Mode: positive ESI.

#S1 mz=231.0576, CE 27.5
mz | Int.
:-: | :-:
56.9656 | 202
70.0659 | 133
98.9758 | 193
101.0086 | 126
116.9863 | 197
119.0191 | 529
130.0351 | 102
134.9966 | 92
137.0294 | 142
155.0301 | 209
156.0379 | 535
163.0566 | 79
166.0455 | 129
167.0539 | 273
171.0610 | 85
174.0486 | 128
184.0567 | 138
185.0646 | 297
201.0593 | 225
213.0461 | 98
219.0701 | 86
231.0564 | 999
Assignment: Mass differences fit H2O to 213.0461.

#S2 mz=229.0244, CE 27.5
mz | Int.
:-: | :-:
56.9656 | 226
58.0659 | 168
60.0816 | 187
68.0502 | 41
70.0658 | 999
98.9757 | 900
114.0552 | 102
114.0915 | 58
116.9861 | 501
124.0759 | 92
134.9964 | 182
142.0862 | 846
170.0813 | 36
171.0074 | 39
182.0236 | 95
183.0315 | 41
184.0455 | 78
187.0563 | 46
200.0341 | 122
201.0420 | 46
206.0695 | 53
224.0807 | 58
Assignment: No annotation.

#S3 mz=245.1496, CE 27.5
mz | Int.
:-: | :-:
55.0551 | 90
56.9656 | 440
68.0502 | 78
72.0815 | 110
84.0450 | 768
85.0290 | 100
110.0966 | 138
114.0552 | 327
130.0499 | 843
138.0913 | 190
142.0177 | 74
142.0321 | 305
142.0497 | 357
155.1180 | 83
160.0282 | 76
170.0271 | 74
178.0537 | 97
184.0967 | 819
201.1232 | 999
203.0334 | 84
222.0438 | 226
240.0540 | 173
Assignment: C11H21N2O4+; most likely C11H20N2O4 as [M+H]+. No structure assigned.

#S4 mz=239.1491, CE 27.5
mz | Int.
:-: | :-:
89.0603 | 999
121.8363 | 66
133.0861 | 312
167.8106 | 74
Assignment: Tentatively pentaethylene glycol, OCCOCCOCCOCCOCCO (C10H22O6, [M+H]+). Class: Organooxygen compounds.
Ranked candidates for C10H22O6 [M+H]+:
- pentaethylene glycol, OCCOCCOCCOCCOCCO, p=0.65
- not listed, p=0.35

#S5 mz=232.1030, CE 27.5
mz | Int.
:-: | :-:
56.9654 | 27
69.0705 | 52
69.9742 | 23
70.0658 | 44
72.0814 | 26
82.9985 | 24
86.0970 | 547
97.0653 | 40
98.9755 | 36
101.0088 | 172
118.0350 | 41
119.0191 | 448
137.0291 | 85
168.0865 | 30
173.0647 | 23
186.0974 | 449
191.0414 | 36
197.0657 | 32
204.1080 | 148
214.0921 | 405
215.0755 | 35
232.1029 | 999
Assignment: Mass differences fit H2O to 214.0921, CO to 204.1080, CH2O2 to 186.0974.

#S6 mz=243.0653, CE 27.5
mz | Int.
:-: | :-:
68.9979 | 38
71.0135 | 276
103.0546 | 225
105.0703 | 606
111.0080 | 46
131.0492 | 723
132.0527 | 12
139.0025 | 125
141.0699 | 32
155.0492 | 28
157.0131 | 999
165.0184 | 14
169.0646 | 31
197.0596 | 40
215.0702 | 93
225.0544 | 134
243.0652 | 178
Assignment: Mass differences fit H2O to 225.0544. C14H11O4+; most likely C14H10O4 as [M+H]+. No structure assigned.

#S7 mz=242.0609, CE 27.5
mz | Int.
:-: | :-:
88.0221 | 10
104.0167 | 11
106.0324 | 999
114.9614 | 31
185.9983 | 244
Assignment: Mass differences fit C4H8 to 185.9983. Candidate ion formulas, none certain: C12H13NNaOS+ (100% of fragment height).

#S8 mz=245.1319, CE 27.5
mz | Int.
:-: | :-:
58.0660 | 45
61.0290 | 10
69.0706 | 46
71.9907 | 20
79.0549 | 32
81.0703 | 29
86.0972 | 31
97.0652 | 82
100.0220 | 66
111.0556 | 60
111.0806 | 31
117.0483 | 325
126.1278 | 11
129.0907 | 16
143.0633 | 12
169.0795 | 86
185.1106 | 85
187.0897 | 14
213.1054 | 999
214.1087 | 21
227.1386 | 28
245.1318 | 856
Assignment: Mass differences fit CH4O to 213.1054. C11H21N2O2S+; most likely C11H20N2O2S as [M+H]+. No structure assigned.
Ranked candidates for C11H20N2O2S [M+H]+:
- COCCCNC(=S)NC1CC2CCC1O2, p=0.14
- COCCCNC(=S)N1CC2CCC(C1)O2, p=0.03
- not listed, p=0.83

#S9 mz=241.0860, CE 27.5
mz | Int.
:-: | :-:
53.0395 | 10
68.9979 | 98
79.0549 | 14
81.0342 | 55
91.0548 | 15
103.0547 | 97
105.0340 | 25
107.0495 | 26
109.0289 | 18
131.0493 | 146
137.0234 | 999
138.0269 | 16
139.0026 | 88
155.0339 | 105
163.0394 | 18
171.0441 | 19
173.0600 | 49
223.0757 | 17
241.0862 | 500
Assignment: Tentatively 7-Hydroxyflavanone, O=C1CC(c2ccccc2)Oc2cc(O)ccc21 or a related isomer (C15H12O3, [M+H]+). Class: Flavonoids.
Ranked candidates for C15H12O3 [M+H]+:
- 7-Hydroxyflavanone, O=C1CC(c2ccccc2)Oc2cc(O)ccc21, p=0.27
- 6-Hydroxyflavanone, O=C1CC(c2ccccc2)Oc2ccc(O)cc21, p=0.12
- 2',4'-Dihydroxychalcone, O=C(C=Cc1ccccc1)c1ccc(O)cc1O, p=0.08
- not listed, p=0.53

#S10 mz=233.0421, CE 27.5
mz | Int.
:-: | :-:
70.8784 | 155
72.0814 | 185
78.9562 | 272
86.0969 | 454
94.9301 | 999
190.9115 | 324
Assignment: Likely inorganic or metal-containing ion.

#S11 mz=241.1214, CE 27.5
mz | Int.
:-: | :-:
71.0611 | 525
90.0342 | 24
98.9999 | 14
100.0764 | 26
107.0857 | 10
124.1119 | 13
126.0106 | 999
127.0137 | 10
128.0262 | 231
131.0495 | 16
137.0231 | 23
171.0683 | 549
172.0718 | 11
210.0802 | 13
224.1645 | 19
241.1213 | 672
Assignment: C11H18ClN4+; most likely C11H17ClN4 as [M+H]+. No structure assigned.
Ranked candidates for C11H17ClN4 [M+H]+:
- CN(C)C(=NCc1ccc(Cl)nc1)N(C)C, p=0.17
- 2-[(6-chloro-3-pyridinyl)methyl]-1,3-diethylguanidine, CCNC(=NCc1ccc(Cl)nc1)NCC, p=0.09
- not listed, p=0.74

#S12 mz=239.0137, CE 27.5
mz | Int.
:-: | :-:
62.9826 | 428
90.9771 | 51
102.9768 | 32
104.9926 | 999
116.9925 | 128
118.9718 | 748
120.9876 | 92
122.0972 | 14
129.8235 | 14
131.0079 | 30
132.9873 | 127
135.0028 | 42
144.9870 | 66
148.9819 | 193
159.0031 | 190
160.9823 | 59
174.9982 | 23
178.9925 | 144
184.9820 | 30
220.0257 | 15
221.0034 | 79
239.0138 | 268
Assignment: Mass differences fit C2H4O2 to 178.9925, C6H8O6 to 62.9826.

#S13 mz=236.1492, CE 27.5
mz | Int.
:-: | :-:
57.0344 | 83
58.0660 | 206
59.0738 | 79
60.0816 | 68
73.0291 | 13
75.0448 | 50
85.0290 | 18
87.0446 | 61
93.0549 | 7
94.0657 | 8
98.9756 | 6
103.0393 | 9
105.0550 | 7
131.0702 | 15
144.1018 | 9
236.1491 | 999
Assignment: Likely C[N+](C)(C)C(CCOCC(O)CO)C(=O)[O-] (C10H21NO5, [M+H]+).
Ranked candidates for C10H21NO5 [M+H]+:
- C[N+](C)(C)C(CCOCC(O)CO)C(=O)[O-], p=0.76
- not listed, p=0.24

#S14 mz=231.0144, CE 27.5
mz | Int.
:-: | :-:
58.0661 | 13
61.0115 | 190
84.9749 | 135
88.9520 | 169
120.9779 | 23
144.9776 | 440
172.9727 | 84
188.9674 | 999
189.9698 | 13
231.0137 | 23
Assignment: Mass differences fit C3H6 to 188.9674. Tentative composition C9H11O3S2+.
Ranked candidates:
- CC(C)OC(=O)C(C(=O)O)=C1SCCS1 as [M+H-H2O]+ (in silico), p=0.19
- 3-(1,3-dithiolan-2-ylidene)-6-methyloxane-2,4-dione, CC1CC(=O)C(=C2SCCS2)C(=O)O1 as [M+H]+, p=0.04
- not listed, p=0.77

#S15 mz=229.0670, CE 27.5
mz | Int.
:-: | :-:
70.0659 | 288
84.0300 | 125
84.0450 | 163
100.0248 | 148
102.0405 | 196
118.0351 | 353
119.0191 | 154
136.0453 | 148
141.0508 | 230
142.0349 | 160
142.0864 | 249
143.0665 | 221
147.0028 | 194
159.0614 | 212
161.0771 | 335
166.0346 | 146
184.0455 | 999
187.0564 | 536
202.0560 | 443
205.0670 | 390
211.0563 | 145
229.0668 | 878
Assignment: Mass differences fit HCN to 202.0560, C2H2O to 187.0564, CH3NO to 184.0455, C3H2O3 to 143.0665.

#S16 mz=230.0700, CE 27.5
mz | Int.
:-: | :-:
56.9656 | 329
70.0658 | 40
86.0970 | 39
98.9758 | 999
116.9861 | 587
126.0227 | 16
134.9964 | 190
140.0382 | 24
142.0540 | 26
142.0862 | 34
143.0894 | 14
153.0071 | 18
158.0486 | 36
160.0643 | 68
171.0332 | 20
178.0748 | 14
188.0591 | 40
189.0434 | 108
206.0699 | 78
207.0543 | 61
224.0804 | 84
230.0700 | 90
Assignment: Probably not a sample metabolite as such: calcium adduct ion, CaC8H16NO4+.

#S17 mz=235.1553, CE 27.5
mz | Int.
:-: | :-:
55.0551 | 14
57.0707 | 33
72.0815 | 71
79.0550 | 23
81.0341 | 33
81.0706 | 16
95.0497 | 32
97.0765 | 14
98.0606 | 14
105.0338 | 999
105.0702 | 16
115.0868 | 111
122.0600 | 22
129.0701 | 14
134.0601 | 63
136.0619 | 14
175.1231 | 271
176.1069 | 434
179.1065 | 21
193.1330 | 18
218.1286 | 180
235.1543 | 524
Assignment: Mass differences fit NH3 to 218.1286. Likely benzoylagmatine, N=C(N)NCCCCNC(=O)c1ccccc1 (C12H18N4O, [M+H]+).
Ranked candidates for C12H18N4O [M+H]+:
- benzoylagmatine, N=C(N)NCCCCNC(=O)c1ccccc1, p=0.74
- not listed, p=0.26

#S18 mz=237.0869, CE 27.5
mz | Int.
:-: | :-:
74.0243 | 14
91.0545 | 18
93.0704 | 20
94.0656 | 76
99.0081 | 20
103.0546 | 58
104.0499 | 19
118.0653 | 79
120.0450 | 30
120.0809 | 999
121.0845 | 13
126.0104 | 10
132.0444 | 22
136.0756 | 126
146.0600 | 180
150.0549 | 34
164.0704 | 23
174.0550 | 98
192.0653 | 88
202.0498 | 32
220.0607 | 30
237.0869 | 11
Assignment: Likely Formylkynurenine, NC(CC(=O)c1ccccc1NC=O)C(=O)O (C11H12N2O4, [M+H]+).
Ranked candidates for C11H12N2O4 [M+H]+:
- Formylkynurenine, NC(CC(=O)c1ccccc1NC=O)C(=O)O, p=0.80
- 4-(2-aminophenyl)-2-formamido-4-oxobutanoic acid, Nc1ccccc1C(=O)CC(NC=O)C(=O)O, p=0.05
- not listed, p=0.15

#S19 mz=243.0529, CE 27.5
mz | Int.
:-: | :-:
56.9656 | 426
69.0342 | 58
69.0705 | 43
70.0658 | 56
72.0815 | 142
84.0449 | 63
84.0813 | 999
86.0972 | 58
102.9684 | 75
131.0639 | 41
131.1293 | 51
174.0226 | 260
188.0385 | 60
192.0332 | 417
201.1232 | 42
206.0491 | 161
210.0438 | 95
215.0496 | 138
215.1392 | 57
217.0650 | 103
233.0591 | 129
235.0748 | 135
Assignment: Small ions: 84.0813 C5H10N+, 84.0449 C4H6NO+, 70.0658 C4H8N+. Often a marker: 84.0813 (lysine or pipecolate immonium); isomers are possible.

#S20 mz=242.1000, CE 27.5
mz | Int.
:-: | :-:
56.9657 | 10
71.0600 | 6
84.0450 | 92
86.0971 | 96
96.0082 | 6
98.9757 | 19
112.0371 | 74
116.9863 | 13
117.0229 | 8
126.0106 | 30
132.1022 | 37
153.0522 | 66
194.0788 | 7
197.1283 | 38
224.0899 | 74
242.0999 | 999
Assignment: Mass differences fit H2O to 224.0899. Tentatively pantothenic acid, CC(C)(CO)C(O)C(=O)NCCC(=O)O (C9H17NO5, [M+Na]+).
Ranked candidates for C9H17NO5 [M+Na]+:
- pantothenic acid, CC(C)(CO)C(O)C(=O)NCCC(=O)O, p=0.57
- not listed, p=0.43

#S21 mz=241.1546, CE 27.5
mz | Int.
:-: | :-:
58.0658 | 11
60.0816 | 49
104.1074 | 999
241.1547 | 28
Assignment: Tentative composition C12H21N2O3+.

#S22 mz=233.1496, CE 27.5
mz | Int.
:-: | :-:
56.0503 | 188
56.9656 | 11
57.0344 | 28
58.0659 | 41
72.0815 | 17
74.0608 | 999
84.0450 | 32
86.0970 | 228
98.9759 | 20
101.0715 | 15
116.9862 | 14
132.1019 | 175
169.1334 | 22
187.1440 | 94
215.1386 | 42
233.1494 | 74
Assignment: C10H21N2O4+; most likely C10H20N2O4 as [M+H]+. No structure assigned.
Ranked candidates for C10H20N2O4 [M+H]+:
- Threonylleucine, CC(C)CC(NC(=O)C(N)C(C)O)C(=O)O, p=0.30
- Thr-Ile, CCC(C)C(NC(=O)C(N)C(C)O)C(=O)O, p=0.10
- not listed, p=0.60

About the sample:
Species named by the depositors: Scutellaria barbata
Acquired on: Q Exactive
Study: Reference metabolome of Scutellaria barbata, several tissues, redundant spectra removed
